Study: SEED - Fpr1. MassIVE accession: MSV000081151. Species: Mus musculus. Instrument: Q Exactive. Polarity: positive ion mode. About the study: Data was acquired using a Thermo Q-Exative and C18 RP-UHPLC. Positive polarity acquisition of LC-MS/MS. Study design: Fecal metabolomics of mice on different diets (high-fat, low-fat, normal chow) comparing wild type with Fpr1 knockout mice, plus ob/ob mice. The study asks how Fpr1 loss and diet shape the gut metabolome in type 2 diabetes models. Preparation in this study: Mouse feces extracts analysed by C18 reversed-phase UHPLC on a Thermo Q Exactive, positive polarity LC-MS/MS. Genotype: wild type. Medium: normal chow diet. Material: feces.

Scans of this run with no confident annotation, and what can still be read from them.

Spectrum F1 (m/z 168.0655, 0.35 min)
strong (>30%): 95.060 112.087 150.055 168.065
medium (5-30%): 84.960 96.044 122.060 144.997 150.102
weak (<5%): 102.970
Ion formula C8H10NO3+; adduct and structure open. Possibly formed in the source. Much of the strong signal is not assigned to this ion.

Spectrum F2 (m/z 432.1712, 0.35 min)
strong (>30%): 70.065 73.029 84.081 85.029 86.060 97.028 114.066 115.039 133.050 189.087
Best ion formula, uncertain: C15H30NO13+.

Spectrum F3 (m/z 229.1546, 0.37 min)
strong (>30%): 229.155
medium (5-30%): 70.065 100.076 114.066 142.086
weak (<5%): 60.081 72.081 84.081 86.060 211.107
Ion formula C11H21N2O3+; adduct and structure open. This scan alone may not settle the call.
Ranked candidates: Tmap, CC(C(=O)N1CCCC1C(=O)[O-])[N+](C)(C)C as [M]+: 21%; C[N+](C)(C)CCC(=O)N1CCCC1C(=O)O as [M]+ (in silico): 3%; something else: 76%

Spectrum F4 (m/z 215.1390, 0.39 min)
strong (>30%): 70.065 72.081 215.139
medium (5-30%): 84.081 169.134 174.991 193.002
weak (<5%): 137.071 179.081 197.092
C10H19N2O3+; most likely C10H18N2O3 as [M+H]+. No structure assigned. This scan alone may not settle the call.
Ranked candidates for C10H18N2O3 [M+H]+: H-Pro-Val-OH, CC(C)C(NC(=O)C1CCCN1)C(=O)O: 17%; something else: 83%

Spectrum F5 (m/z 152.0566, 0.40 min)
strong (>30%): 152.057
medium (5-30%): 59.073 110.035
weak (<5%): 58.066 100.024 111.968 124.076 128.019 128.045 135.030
Ion formula C5H6N5O+; adduct and structure open.

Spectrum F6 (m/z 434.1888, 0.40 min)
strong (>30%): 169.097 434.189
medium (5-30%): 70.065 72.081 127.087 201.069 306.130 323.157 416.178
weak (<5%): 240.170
C17H32N5O4S2+; most likely C17H31N5O4S2 as [M+H]+. No structure assigned.

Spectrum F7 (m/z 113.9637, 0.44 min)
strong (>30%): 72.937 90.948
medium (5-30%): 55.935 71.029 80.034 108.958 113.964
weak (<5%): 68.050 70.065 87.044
Likely iron adduct ion: FeC2H4NO+.

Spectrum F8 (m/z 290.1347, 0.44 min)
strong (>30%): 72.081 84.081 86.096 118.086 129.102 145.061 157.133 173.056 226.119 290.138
Formula candidates: C11H20N3O6+ (92% of fragment height). Losses from the precursor: CH2O2 + H2O to 226.119. Low-mass fragments fit 118.086 C5H12NO2+, 86.096 C5H12N+, 72.081 C4H10N+. Often a marker: 86.096 (leucine or isoleucine immonium); isomers are possible.
